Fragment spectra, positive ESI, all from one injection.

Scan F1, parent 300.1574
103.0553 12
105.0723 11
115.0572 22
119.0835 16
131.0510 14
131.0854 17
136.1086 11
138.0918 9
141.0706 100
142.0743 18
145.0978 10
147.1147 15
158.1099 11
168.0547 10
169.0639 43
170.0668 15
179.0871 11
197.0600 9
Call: Composition C18H22NO3+; not identified further. A better scan would help confirm this. tR 5.4 min.

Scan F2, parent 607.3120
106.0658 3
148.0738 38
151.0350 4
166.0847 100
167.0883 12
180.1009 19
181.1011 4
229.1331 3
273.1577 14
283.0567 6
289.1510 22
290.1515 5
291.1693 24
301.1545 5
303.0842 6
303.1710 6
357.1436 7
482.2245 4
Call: Tentative composition C33H43N4O7+. Likely class: Tetrapyrroles and derivatives. Confidence 0.88. tR 5.0 min.
Fragment ions: 166.0847 C9H12NO2+ | 180.1009 C10H14NO2+ | 273.1577 C16H21N2O2+ | 291.1693 C16H23N2O3+ | 301.1545 C17H21N2O3+ | 357.1436 C19H21N2O5+ | 482.2245 C26H32N3O6+

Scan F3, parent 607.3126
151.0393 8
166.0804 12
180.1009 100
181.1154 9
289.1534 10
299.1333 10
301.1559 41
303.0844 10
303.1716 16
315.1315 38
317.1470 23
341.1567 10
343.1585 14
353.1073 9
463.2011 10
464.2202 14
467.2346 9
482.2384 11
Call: C33H43N4O7+; most likely C33H42N4O7 as [M+H]+. No structure assigned. Likely class: Tetrapyrroles and derivatives. A better scan would help confirm this. Confidence 0.78. tR 4.5 min.
Fragment ions: 166.0804 C4H12N3O4+ | 180.1009 C10H14NO2+ | 289.1534 C16H21N2O3+ | 299.1333 C12H19N4O5+ | 301.1559 C22H21O+ | 303.1716 C22H23O+ | 315.1315 C17H19N2O4+ | 317.1470 C17H21N2O4+ | 343.1585 C14H23N4O6+ | 353.1073 C14H17N4O7+ | 463.2011 C30H27N2O3+ | 464.2202 C31H30NO3+

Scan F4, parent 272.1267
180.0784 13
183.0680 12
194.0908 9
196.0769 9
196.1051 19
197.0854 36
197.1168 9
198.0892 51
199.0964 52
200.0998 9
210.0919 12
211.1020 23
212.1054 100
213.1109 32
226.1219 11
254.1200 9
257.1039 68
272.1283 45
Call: Tentative composition C16H18NO3+. The call may need more than this one scan. Confidence 0.71. tR 4.7 min.
Fragment ions: 183.0680 C12H9NO+• | 198.0892 C13H12NO+ (C3H6O2 lost) | 212.1054 C14H14NO+ (C2H4O2 lost) | 226.1219 C15H16NO+ (CH2O2 lost) | 257.1039 C15H15NO3+• | 272.1283 C16H18NO3+ (precursor)

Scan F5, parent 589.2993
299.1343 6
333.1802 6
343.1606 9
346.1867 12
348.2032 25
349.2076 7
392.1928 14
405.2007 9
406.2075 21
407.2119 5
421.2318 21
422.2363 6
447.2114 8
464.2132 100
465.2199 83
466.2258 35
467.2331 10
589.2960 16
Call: C33H41N4O6+; most likely C33H40N4O6 as [M+H]+. No structure assigned. Likely class: Tetrapyrroles and derivatives. Confidence 0.87. tR 4.9 min.
Structure candidates for C33H40N4O6 [M+H]+, most likely first: CC=C1C(=CC2=NC(=Cc3[nH]c(CC4NC(=O)C(CC)=C4C)c(C)c3CCC(=O)O)C(CCC(=O)O)=C2C)NC(=O)C1C (in silico) (13%) | none of these (87%)
Fragment ions: 299.1343 C12H19N4O5+ | 333.1802 C18H25N2O4+ | 343.1606 C14H23N4O6+ | 346.1867 C19H26N2O4+• | 392.1928 C23H26N3O3+ | 405.2007 C21H29N2O6+ | 421.2318 C22H33N2O6+ | 447.2114 C28H31O5+ | 464.2132 C26H30N3O5+ | 467.2331 C30H31N2O3+ | 589.2960 C33H41N4O6+ (precursor)

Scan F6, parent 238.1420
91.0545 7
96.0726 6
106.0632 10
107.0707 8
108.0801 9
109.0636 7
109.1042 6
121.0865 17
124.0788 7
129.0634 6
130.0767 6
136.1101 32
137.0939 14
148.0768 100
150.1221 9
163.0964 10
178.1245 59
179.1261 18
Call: Composition C13H20NO3+; not identified further. A better scan would help confirm this. tR 5.2 min.

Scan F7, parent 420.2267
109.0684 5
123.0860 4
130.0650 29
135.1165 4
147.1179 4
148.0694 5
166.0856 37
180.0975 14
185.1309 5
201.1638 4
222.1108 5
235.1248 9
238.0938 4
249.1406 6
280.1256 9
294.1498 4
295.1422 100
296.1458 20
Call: Tentative composition C25H30N3O3+. Confidence 0.61. tR 5.3 min.
Fragment ions: 130.0650 C9H8N+ | 166.0856 C9H12NO2+ | 185.1309 C14H17+ | 201.1638 C15H21+ | 222.1108 C12H16NO3+ | 295.1422 C18H19N2O2+

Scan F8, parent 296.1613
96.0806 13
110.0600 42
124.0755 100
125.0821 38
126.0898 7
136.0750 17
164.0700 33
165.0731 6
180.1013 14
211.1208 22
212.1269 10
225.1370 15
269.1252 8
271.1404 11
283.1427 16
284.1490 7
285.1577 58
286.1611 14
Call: Fragments with one fitting formula: 124.0755 C7H10NO+, 110.0600 C6H8NO+, 96.0806 C6H10N+. No confident formula. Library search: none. tR 4.4 min.

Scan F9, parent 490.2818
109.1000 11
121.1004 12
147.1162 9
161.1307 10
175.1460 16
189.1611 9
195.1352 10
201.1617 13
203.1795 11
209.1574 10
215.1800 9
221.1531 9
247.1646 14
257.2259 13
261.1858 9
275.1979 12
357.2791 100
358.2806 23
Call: Likely CC(CCC(=O)O)C1CCC2C3CCC4CC(OS(=O)(=O)O)CCC4(C)C3CC(O)C12C or a close isomer (C24H40O7S, [M+NH4]+). Likely class: Steroids and steroid derivatives. Confidence 0.80. tR 5.4 min.
Structure candidates for C24H40O7S [M+NH4]+, most likely first: CC(CCC(=O)O)C1CCC2C3CCC4CC(OS(=O)(=O)O)CCC4(C)C3CC(O)C12C (12%) | Ursodeoxycholic acid 3-sulfate, CC(CCC(=O)O)C1CCC2C3C(O)CC4CC(OS(=O)(=O)O)CCC4(C)C3CCC12C (9%) | deoxycholic acid 12-sulfate, CC(CCC(=O)O)C1CCC2C3CCC4CC(O)CCC4(C)C3CC(OS(=O)(=O)O)C12C (7%) | Chenodeoxycholic acid sulfate, CC(CCC(=O)O)C1CCC2C3C(OS(=O)(=O)O)CC4CC(O)CCC4(C)C3CCC12C (5%) | none of these (67%)
Fragment ions: 109.1000 C8H13+ | 121.1004 C9H13+ | 147.1162 C11H15+ | 161.1307 C12H17+ | 175.1460 C13H19+ | 201.1617 C15H21+ | 203.1795 C15H23+ | 221.1531 C14H21O2+ | 257.2259 C19H29+ | 261.1858 C14H29O2S+ | 275.1979 C18H27O2+ | 357.2791 C21H41O2S+

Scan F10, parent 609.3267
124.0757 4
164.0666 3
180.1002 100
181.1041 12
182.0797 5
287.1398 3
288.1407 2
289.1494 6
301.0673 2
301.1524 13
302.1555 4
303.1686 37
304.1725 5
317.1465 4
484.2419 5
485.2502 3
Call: C33H45N4O7+; most likely C33H44N4O7 as [M+H]+. No structure assigned. Likely class: Tetrapyrroles and derivatives. Confidence 0.85. tR 4.7 min.
Structure candidates for C33H44N4O7 [M+H]+, most likely first: CCC1=C(C)C(Cc2[nH]c(Cc3[nH]c(CC4NC(=O)C(C)=C4CCO)c(C)c3CCC(=O)O)c(CCC(=O)O)c2C)NC1=O (30%) | CC=C1C(=O)NC(Cc2[nH]c(Cc3[nH]c(=CC4NC(=O)C(C)C4CC)c(=CO)c3CCC(=O)O)c(CCC(=O)O)c2C)C1C (4%) | CCC1C(=O)NC(Cc2[nH]c(Cc3[nH]c(C=C4NC(=O)C(C)C4CC)c(C)c3CCC(=O)O)c(CCC(=O)O)c2C)C1=CO (4%) | none of these (62%)
Fragment ions: 124.0757 C7H10NO+ | 180.1002 C10H14NO2+ | 182.0797 C9H12NO3+ | 289.1494 C11H21N4O5+ | 301.1524 C17H21N2O3+ | 303.1686 C17H23N2O3+ | 484.2419 C26H34N3O6+

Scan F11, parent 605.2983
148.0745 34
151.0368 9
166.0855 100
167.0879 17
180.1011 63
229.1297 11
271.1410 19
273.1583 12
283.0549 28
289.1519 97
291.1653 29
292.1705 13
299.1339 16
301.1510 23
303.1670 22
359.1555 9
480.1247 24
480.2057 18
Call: No confident formula. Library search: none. tR 5.0 min.

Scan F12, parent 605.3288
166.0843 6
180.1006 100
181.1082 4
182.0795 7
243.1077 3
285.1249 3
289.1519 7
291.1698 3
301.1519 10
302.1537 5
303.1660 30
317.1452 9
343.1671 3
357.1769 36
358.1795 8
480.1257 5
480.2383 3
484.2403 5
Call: C34H45N4O6+; most likely C34H44N4O6 as [M+H]+. No structure assigned. Likely class: Tetrapyrroles and derivatives. A better scan would help confirm this. Confidence 0.71. tR 4.8 min.
Structure candidates for C34H44N4O6 [M+H]+, most likely first: C=CC1=C(C)C(Cc2[nH]c(CC3N=C(CC4NC(=O)C(C)C4=CC)C(C)=C3CCC(=O)O)c(CCC(=O)OC)c2C)NC1=O (10%) | none of these (90%)
Fragment ions: 180.1006 C10H14NO2+ | 181.1082 C8H13N4O+ | 182.0795 C9H12NO3+ | 289.1519 C16H21N2O3+ | 301.1519 C17H21N2O3+ | 317.1452 C12H21N4O6+ | 484.2403 C26H34N3O6+

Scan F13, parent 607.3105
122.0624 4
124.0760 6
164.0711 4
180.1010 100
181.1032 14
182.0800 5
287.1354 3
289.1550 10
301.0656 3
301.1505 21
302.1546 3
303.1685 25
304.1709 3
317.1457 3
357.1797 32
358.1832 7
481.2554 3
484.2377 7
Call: C33H43N4O7+; most likely C33H42N4O7 as [M+H]+. No structure assigned. Likely class: Tetrapyrroles and derivatives. A better scan would help confirm this. Confidence 0.82. tR 4.7 min.
Fragment ions: 124.0760 C7H10NO+ | 180.1010 C10H14NO2+ | 182.0800 C9H12NO3+ | 303.1685 C17H23N2O3+ | 357.1797 C20H25N2O4+

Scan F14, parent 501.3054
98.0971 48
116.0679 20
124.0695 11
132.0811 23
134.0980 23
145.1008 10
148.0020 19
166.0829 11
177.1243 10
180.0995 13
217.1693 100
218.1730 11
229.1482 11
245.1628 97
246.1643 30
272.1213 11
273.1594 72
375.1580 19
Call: Fragments with one fitting formula: 145.1008 C11H13+, 132.0811 C9H10N+. No confident formula. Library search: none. tR 4.5 min.

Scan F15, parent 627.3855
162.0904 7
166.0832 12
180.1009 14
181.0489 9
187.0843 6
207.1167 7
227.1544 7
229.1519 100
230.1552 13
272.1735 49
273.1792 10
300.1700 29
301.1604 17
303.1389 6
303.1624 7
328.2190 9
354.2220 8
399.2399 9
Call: C33H51N6O6+; most likely C33H50N6O6 as [M+H]+. No structure assigned. Likely class: Polypeptides. A better scan would help confirm this. Confidence 0.83. tR 4.5 min.
Fragment ions: 162.0904 C10H12NO+ | 180.1009 C10H14NO2+ | 207.1167 C16H15+ | 227.1544 C15H19N2+ | 272.1735 C16H22N3O+ | 300.1700 C17H22N3O2+ | 301.1604 C11H21N6O4+ | 303.1389 C10H19N6O5+

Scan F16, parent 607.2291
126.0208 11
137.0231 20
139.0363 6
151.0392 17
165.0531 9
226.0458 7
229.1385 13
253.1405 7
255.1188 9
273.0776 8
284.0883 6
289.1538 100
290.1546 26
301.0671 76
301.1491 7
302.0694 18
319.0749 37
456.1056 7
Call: No confident formula. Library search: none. tR 5.5 min.

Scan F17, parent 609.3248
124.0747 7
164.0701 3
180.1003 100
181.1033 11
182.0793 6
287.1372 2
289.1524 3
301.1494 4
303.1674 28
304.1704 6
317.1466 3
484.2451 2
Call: Tentative composition C33H45N4O7+. Likely class: Tetrapyrroles and derivatives. Confidence 0.87. tR 4.7 min.
Fragment ions: 124.0747 C7H10NO+ | 180.1003 C10H14NO2+ | 182.0793 C9H12NO3+ | 301.1494 C12H21N4O5+ | 303.1674 C17H23N2O3+

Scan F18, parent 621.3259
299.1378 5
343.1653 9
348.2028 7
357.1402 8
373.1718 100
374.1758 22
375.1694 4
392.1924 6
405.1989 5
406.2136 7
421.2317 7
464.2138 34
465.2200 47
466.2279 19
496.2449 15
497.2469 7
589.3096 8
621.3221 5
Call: Tentative composition C34H45N4O7+. Confidence 0.74. tR 4.4 min.
Fragment ions: 299.1378 C17H19N2O3+ | 375.1694 C23H23N2O3+ | 405.1989 C21H29N2O6+ | 421.2317 C22H33N2O6+ | 464.2138 C26H30N3O5+ | 466.2279 C26H32N3O5+ | 621.3221 C34H45N4O7+ (precursor)

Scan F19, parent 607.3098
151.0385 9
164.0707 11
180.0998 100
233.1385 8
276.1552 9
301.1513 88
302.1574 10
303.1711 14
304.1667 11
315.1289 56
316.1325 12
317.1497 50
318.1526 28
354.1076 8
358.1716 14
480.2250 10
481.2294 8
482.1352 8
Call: C33H43N4O7+; most likely C33H42N4O7 as [M+H]+. No structure assigned. Likely class: Tetrapyrroles and derivatives. A better scan would help confirm this. Confidence 0.82. tR 4.5 min.
Fragment ions: 151.0385 C8H7O3+ | 164.0707 C9H10NO2+ | 301.1513 C17H21N2O3+ | 315.1289 C12H19N4O6+ | 318.1526 C14H24NO7+ | 354.1076 C18H16N3O5+ | 358.1716 C16H26N2O7+• | 480.2250 C30H30N3O3+ | 481.2294 C27H33N2O6+

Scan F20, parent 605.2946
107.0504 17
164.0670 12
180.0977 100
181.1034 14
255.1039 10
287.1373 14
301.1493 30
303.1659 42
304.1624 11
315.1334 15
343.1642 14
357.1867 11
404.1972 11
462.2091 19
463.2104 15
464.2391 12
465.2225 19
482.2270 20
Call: Tentative composition C33H41N4O7+. Likely class: Tetrapyrroles and derivatives. Confidence 0.52. tR 4.4 min.
Fragment ions: 180.0977 C5H14N3O4+ | 287.1373 C16H19N2O3+ | 301.1493 C12H21N4O5+ | 304.1624 C16H22N3O3+ | 315.1334 C17H19N2O4+ | 343.1642 C19H23N2O4+ | 404.1972 C24H26N3O3+ | 462.2091 C22H30N4O7+• | 463.2104 C28H31O6+ | 465.2225 C28H33O6+

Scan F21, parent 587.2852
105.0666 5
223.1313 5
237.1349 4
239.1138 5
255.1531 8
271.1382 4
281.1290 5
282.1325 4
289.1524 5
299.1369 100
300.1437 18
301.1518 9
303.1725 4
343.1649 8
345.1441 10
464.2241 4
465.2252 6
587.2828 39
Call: Tentative composition C33H39N4O6+. Likely class: Tetrapyrroles and derivatives. Confidence 0.54. tR 5.3 min.
Fragment ions: 223.1313 C13H19O3+ | 255.1531 C9H23N2O6+ | 281.1290 C22H17+ | 289.1524 C16H21N2O3+ | 299.1369 C17H19N2O3+ | 300.1437 C14H22NO6+ | 301.1518 C17H21N2O3+ | 343.1649 C19H23N2O4+ | 345.1441 C18H21N2O5+ | 587.2828 C33H39N4O6+ (precursor)

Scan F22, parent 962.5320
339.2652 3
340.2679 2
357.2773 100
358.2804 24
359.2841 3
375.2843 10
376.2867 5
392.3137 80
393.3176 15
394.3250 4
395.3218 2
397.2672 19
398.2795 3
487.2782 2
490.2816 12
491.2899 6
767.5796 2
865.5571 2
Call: [2M+NH4]+ of C24H40O7S; a weak lead is CC(CCC(=O)O)C1CCC2C3CCC4CC(OS(=O)(=O)O)CCC4(C)C3CC(O)C12C or something close to it. Another ion of the same compound would help confirm this. Confidence 0.61. tR 5.4 min.
Fragment ions: 357.2773 C24H37O2+ | 392.3137 C24H42NO3+ | 491.2899 C35H39O2+

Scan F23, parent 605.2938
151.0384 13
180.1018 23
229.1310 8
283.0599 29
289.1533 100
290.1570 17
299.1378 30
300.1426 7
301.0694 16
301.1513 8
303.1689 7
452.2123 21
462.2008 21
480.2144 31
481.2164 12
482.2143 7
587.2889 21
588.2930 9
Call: C33H41N4O7+; most likely C33H40N4O7 as [M+H]+. No structure assigned. Likely class: Tetrapyrroles and derivatives. Confidence 0.75. tR 4.9 min.
Fragment ions: 151.0384 C8H7O3+ | 180.1018 C10H14NO2+ | 229.1310 C14H17N2O+ | 289.1533 C16H21N2O3+ | 299.1378 C17H19N2O3+ | 301.1513 C17H21N2O3+ | 303.1689 C17H23N2O3+ | 480.2144 C31H30NO4+ | 482.2143 C27H32NO7+

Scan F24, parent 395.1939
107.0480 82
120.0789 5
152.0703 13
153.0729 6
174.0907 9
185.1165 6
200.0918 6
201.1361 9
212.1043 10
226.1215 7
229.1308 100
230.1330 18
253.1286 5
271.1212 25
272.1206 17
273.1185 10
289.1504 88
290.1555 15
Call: C23H27N2O4+; most likely C23H26N2O4 as [M+H]+. No structure assigned. Confidence 0.87. tR 5.2 min.
Fragment ions: 107.0480 C7H7O+ | 152.0703 C8H10NO2+ | 174.0907 C11H12NO+ | 185.1165 C10H17O3+ | 200.0918 C9H14NO4+ | 212.1043 C11H16O4+• | 226.1215 C15H16NO+ | 229.1308 C14H17N2O+

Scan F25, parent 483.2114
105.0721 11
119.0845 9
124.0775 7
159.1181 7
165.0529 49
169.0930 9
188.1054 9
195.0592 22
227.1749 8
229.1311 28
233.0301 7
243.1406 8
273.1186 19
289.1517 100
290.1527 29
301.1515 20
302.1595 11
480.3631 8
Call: Fragments with one fitting formula: 119.0845 C9H11+. No confident formula. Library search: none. tR 5.1 min.

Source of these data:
Organisms in the study include: Homo sapiens, Bacteria
Mass spectrometer: Orbitrap Fusion
Study design: Fecal samples from patients with ulcerative colitis of varying endoscopic severity were profiled by metabolomics and TMT metaproteomics. The design compares severity groups (UC 1 to 5) based on clinical endoscopic scores.
Preparation in this study: Fecal samples; TMT MS3 quantitative proteomics on Orbitrap Fusion; metabolomics by LC-MS/MS on Bruker Maxis qTOF.
Study: UC Severity Multiomics MSV000082094
Tags: Ulcerative Colitis, Metaproteomics, Quantitative Proteomics
